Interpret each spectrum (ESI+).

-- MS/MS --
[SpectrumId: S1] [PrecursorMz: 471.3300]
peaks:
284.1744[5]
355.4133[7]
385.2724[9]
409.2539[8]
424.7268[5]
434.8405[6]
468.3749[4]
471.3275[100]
Best ion formula, uncertain: C24H48NaO7+. Another ion of the same compound would help confirm this. tR 7.3 min.

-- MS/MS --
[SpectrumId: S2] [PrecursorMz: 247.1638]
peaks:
83.0622[6]
124.0873[100]
125.0887[24]
148.0845[11]
162.8771[7]
189.1419[6]
199.9308[9]
206.1373[8] [C9H20NO4+]
247.1645[23] [C11H23N2O4+ (precursor)]
Best ion formula, uncertain: C11H23N2O4+. A better scan would help confirm this. Estimated probability 0.67. tR 9.2 min.

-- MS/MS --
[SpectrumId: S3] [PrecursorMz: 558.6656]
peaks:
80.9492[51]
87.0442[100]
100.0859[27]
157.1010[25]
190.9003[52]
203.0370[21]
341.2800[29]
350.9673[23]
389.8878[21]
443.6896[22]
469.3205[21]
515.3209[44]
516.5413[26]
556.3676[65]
Fragments with one fitting formula: 157.1010 C12H13+, 100.0859 C4H10N3+, 87.0442 C4H7O2+. tR 9.1 min.

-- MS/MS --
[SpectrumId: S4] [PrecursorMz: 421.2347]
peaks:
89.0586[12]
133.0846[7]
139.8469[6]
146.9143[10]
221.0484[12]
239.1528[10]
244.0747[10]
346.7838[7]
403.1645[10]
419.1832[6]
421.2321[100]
Best ion formula, uncertain: C18H39NaO7P+. A better scan would help confirm this. tR 7.7 min.

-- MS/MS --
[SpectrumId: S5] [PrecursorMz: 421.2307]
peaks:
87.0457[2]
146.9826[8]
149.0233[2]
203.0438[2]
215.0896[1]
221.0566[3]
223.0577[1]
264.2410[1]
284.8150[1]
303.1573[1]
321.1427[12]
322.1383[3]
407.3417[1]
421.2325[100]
Tentatively Tri(butoxyethyl)phosphate, CCCCOCCOP(=O)(OCCOCCCC)OCCOCCCC (C18H39O7P, [M+Na]+). tR 9.3 min.

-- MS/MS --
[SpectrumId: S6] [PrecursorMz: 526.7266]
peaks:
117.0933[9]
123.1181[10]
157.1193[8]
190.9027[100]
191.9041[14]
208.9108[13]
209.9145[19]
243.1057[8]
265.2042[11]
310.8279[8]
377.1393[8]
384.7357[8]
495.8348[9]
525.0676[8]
Likely inorganic or metal-containing ion. A better scan would help confirm this. Estimated probability 0.78. tR 9.4 min.

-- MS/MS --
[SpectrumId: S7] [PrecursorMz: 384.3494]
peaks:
83.0844[12] [C6H11+]
88.8818[9]
101.0773[12]
111.1168[8] [C8H15+]
135.1181[8]
157.0669[9]
170.1555[8]
254.2478[11] [C16H32NO+]
288.9393[10]
331.3375[11]
338.3425[100] [C22H44NO+]
339.3422[24]
340.3440[10]
382.2806[10]
Likely formula C23H45NO3 ([M+H]+, ion C23H46NO3+). A better scan would help confirm this. Estimated probability 0.74. tR 7.7 min.

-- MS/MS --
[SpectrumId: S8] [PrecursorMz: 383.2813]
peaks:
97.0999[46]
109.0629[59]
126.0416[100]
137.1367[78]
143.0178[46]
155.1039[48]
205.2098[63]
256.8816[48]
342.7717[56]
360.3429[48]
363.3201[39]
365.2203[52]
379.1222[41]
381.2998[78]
Best ion formula, uncertain: C22H39O5+. A better scan would help confirm this. tR 7.5 min.

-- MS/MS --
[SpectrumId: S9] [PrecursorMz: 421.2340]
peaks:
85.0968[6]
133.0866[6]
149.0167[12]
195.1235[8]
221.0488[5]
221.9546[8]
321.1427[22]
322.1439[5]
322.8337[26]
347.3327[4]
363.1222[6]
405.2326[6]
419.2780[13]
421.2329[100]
Best ion formula, uncertain: C18H39NaO7P+. tR 8.8 min.

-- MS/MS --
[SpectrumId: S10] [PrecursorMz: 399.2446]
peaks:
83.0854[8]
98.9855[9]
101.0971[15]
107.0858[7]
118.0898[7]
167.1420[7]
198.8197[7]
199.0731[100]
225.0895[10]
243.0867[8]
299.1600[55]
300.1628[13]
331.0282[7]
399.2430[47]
Fragments with one fitting formula: 107.0858 C8H11+, 83.0854 C6H11+. tR 8.5 min.

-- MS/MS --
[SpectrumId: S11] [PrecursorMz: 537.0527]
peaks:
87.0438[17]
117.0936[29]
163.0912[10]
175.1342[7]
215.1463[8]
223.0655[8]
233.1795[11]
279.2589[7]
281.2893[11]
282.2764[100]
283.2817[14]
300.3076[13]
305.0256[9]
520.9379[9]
Fragments with one fitting formula: 87.0438 C4H7O2+. tR 8.7 min.

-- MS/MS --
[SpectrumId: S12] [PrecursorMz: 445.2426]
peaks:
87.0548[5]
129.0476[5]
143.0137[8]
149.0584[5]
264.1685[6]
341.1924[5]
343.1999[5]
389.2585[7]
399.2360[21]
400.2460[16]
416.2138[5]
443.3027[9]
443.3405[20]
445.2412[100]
Losses from the precursor: CH2O2 to 399.2360. Fragments with one fitting formula: 87.0548 C3H7N2O+. tR 9.2 min.

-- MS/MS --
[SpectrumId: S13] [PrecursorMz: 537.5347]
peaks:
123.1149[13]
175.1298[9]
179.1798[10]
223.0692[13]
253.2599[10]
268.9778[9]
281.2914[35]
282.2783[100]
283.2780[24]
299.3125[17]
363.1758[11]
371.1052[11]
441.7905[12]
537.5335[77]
Best ion formula, uncertain: C34H69N2O2+. tR 9.0 min.

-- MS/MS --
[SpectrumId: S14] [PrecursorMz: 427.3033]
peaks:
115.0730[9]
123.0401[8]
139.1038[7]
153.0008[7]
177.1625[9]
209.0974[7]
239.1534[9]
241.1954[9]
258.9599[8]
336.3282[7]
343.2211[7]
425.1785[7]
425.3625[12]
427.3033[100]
Best ion formula, uncertain: C22H44NaO6+. A better scan would help confirm this. tR 9.4 min.

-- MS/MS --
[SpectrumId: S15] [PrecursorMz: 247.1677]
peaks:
103.0149[6]
123.8637[7]
124.0868[100] [C6H10N3+]
125.0872[13]
148.0871[15] [C8H10N3+]
160.0837[7]
165.1118[6]
189.1107[13]
193.1245[4]
201.9401[4]
207.1438[8]
216.1517[4]
219.1646[5]
230.1018[5]
The ion is C12H19N6+. A better scan would help confirm this. Estimated probability 0.95. tR 9.3 min.

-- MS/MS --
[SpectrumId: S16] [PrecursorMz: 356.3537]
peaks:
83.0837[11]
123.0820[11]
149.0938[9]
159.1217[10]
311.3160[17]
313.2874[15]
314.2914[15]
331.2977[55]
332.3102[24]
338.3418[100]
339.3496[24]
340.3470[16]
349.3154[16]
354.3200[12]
Best ion formula, uncertain: C22H46NO2+. Some main peaks are unassigned, so the spectrum may be mixed. tR 7.1 min.

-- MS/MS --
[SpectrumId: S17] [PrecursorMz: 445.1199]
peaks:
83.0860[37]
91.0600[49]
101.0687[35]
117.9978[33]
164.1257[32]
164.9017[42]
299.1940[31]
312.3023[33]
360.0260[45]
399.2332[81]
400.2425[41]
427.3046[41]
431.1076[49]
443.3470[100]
Best ion formula, uncertain: C20H26KN2O5S+. A better scan would help confirm this. tR 8.6 min.

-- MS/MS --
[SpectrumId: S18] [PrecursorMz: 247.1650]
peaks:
123.0770[11]
124.0867[100] [C6H10N3+]
124.9528[6]
125.0887[6]
148.0831[6]
151.1003[5]
158.0684[9]
165.1103[7]
189.1108[6]
212.1411[6]
214.2016[5]
Best ion formula, uncertain: C12H19N6+. A better scan would help confirm this. Estimated probability 0.82. tR 8.0 min.

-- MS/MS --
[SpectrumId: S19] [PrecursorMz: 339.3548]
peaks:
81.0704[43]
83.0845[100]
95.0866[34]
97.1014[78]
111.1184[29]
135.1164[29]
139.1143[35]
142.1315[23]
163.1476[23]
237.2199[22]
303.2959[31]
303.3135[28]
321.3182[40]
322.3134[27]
Fragments with one fitting formula: 135.1164 C10H15+, 97.1014 C7H13+, 83.0845 C6H11+, 81.0704 C6H9+. tR 8.5 min.

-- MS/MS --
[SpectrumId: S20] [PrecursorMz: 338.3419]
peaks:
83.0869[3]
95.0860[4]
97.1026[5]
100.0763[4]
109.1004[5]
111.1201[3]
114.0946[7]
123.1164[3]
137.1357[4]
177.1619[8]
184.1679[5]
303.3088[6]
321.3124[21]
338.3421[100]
Probably FA 22:1 amide, C22H43NO, as [M+H]+. tR 8.4 min.

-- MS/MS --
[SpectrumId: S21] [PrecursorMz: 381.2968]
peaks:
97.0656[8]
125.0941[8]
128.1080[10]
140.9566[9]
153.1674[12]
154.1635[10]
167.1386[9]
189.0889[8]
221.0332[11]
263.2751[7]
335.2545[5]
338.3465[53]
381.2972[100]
Best ion formula, uncertain: C21H42NaO4+. A better scan would help confirm this. tR 7.8 min.

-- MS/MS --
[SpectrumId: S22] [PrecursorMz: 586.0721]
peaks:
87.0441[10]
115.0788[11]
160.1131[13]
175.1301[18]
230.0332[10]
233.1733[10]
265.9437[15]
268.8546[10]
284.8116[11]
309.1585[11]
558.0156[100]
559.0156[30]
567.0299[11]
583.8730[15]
Fragments with one fitting formula: 87.0441 C4H7O2+. tR 8.8 min.

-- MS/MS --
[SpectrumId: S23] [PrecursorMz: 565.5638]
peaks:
117.0922[10]
247.8382[15]
281.2941[13] [C18H37N2+]
282.2801[49] [C18H36NO+]
283.2815[17]
299.3021[17]
309.3224[14]
310.3114[68] [C20H40NO+]
311.3184[9]
327.3454[10]
562.3302[8]
563.3268[9]
563.3832[16]
565.5665[100] [C36H73N2O2+ (precursor)]
Best ion formula, uncertain: C36H73N2O2+. A better scan would help confirm this. Estimated probability 0.82. tR 8.9 min.
Structure candidates for C36H72N2O2 [M+H]+, most likely first: N-[2-(hexadecanoylamino)ethyl]octadecanamide, CCCCCCCCCCCCCCCCCC(=O)NCCNC(=O)CCCCCCCCCCCCCCC: 21% | N-[4-(hexadecanoylamino)butyl]hexadecanamide, CCCCCCCCCCCCCCCC(=O)NCCCCNC(=O)CCCCCCCCCCCCCCC: 12% | none of these: 67%

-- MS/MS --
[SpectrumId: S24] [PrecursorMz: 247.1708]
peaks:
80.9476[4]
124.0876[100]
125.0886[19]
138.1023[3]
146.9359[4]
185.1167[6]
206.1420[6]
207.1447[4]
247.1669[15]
The ion at 124.0876 would be the monomer if this is a proton-bound dimer. Ranked ion formulas (unconfirmed): C16H23O2+ (score 0.27, explains 37%). tR 7.5 min.

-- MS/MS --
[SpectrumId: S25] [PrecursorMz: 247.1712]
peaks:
97.1032[5]
107.0856[6] [C8H11+]
107.9708[6]
124.0648[4]
124.0871[100]
125.0902[18]
148.0890[7]
165.1109[13]
166.1151[5]
189.1123[7]
206.1379[9]
Best ion formula, uncertain: C16H23O2+. Estimated probability 0.54. tR 7.0 min.

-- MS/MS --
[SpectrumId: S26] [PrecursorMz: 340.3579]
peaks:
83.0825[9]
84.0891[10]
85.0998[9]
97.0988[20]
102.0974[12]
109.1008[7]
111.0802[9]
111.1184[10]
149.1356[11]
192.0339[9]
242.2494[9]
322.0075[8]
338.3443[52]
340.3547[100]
Best ion formula, uncertain: C22H46NO+. A better scan would help confirm this. tR 8.9 min.

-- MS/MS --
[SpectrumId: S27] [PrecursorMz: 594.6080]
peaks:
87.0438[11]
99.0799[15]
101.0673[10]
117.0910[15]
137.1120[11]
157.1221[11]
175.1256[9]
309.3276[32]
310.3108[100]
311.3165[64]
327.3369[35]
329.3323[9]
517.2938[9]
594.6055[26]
Fragments with one fitting formula: 117.0910 C6H13O2+, 87.0438 C4H7O2+. tR 8.5 min.

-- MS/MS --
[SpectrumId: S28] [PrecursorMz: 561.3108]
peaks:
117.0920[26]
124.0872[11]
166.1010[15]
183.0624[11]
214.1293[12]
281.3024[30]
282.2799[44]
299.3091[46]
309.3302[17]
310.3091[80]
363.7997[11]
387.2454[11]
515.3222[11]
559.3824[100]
No annotation. tR 8.9 min.

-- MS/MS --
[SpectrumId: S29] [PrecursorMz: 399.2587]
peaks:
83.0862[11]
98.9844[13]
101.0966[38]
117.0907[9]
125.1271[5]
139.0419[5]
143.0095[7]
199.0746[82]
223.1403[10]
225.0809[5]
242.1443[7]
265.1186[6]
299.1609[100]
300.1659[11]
Fragments with one fitting formula: 101.0966 C6H13O+, 83.0862 C6H11+. tR 8.6 min.

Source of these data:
Study organism: Homo sapiens
Mass spectrometer: maXis
Preparation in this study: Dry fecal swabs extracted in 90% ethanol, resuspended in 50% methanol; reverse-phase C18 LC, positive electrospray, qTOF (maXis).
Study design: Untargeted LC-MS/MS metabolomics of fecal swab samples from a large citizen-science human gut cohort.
Title: AmericanGut3K dataset
